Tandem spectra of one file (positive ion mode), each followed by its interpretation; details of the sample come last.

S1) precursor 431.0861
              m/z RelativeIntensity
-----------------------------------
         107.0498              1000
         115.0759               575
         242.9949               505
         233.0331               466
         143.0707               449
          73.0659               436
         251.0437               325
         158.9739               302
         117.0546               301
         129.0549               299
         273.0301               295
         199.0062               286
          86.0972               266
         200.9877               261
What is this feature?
Small ions: 129.0549 C6H9O3+, 117.0546 C5H9O3+, 115.0759 C6H11O2+, 107.0498 C7H7O+, 86.0972 C5H12N+. Possible markers: 86.0972 (leucine or isoleucine immonium). Formula candidates: C15H19N4O9S+ (94% of fragment height). Elutes at 2.7 min.

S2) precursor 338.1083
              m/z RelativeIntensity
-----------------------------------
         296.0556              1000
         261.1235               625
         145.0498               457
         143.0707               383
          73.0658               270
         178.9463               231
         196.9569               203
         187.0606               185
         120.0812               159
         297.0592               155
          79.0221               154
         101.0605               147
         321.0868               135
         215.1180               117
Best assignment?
Ion formula probably C12H20NO10+. Another ion of the same compound would help confirm this. Elutes at 2.8 min.

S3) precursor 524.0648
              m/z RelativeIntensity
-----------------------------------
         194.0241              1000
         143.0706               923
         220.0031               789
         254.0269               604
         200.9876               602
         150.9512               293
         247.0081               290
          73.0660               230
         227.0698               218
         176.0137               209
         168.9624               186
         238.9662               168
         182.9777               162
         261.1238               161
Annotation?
Not annotated. Elutes at 2.7 min.

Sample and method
Organism or sample type: Fusarium fujikuroi
Acquired on: Q Exactive
Medium: high-nitrogen ICI medium (60 mM NH4NO3)
Material: culture extract
Treatment: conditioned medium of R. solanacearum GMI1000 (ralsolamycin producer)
Title: Fusarium
Keywords: Co-Culture 10% ICI 100% ICI
